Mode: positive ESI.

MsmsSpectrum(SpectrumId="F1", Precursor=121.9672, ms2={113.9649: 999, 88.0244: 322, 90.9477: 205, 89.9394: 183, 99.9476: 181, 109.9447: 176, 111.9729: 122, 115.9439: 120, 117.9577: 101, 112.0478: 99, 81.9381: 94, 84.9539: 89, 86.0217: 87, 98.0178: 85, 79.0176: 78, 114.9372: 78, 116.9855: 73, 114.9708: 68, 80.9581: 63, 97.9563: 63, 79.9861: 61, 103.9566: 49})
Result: Likely inorganic or metal-containing ion. Estimated probability 0.65. RT 3.5 min.

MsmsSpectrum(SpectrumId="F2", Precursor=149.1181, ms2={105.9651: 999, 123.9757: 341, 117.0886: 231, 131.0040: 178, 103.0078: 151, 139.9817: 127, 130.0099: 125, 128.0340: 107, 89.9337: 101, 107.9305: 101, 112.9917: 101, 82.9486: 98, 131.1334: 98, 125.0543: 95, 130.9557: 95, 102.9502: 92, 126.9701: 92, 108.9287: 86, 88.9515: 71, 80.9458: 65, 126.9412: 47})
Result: Tentative composition C7H17O3+. A better scan would help confirm this. Some main peaks are unassigned, so the spectrum may be mixed. RT 3.5 min.

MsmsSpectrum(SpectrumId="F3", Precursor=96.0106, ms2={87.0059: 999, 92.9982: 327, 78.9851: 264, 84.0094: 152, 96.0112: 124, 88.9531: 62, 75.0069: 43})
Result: Neutral losses: NH3 to 78.9851. No confident formula. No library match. RT 3.5 min.

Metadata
Mass spectrometer: maXis 4G
Run details: run type: blank
Title: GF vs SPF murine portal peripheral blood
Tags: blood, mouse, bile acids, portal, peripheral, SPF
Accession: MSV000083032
